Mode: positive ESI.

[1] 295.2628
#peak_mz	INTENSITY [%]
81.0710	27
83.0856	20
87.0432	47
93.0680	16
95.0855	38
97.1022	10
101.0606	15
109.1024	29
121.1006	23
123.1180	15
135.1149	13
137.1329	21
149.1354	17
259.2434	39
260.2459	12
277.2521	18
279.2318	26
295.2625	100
Best ion formula, uncertain: C19H35O2+. A better scan would help confirm this. RT 6.2 min.

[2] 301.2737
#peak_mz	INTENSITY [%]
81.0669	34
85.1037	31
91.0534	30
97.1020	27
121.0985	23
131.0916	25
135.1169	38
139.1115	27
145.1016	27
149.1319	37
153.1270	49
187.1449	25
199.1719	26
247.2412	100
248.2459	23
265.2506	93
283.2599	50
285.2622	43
The ion is C18H37O3+. RT 6.3 min.

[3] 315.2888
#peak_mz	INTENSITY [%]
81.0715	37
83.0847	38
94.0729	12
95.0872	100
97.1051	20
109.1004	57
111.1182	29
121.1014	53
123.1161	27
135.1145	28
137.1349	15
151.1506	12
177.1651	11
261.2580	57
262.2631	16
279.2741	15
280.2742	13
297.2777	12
The ion is C19H39O3+. This ion alone may not settle the call. RT 6.4 min.

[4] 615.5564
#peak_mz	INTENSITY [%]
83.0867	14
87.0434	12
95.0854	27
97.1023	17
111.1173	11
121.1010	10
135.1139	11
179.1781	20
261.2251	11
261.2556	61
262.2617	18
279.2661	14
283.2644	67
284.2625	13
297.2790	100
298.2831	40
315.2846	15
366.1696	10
Small ions: 121.1010 C9H13+, 111.1173 C8H15+, 95.0854 C7H11+, 87.0434 C4H7O2+. RT 6.4 min.

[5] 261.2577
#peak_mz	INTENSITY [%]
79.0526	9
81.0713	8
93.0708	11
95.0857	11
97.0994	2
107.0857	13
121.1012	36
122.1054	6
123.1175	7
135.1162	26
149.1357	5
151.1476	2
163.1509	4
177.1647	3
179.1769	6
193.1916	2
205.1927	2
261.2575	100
The ion is C19H33+. A better scan would help confirm this. RT 6.6 min.
Fragment ions: 261.2575 C19H33+ precursor; 151.1476 C11H19+; 135.1162 C10H15+; 123.1175 C9H15+; 121.1012 C9H13+; 107.0857 C8H11+; 95.0857 C7H11+; 93.0708 C7H9+

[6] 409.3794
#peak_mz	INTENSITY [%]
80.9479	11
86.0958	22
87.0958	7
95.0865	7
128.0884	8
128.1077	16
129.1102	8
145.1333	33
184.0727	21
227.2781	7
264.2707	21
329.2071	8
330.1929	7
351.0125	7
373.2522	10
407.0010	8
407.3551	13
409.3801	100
Small ions: 145.1333 C7H17N2O+, 86.0958 C5H12N+. RT 6.9 min.

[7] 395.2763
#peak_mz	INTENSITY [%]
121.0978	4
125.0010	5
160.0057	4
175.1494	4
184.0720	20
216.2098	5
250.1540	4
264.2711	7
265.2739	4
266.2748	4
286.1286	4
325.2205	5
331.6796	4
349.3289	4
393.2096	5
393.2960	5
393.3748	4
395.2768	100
Not annotated. RT 7.2 min.

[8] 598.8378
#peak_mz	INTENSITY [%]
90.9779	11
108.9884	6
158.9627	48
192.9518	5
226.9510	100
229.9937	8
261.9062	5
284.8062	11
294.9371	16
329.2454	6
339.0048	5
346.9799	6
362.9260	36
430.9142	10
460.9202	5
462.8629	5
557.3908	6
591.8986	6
Reads as inorganic or metal-containing ion. RT 9.7 min.

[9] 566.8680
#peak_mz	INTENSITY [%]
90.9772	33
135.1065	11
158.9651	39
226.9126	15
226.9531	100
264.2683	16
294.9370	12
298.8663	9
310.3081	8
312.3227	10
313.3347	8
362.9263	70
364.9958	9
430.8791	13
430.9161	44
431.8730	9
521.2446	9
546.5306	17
Reads as inorganic or metal-containing ion. RT 9.7 min.

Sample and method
Organism: Homo sapiens
Instrument: impact
Preparation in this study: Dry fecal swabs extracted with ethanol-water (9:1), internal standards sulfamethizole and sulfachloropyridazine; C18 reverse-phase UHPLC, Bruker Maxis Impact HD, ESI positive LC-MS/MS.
This injection: material: feces; clinical group: healthy; time: day 0; method: C18 reverse phase, ESI positive, Maxis Impact HD; extract: ethanol-water (9:1)
Project: Malawi Legume Study
Tags: Stool, metabolomics
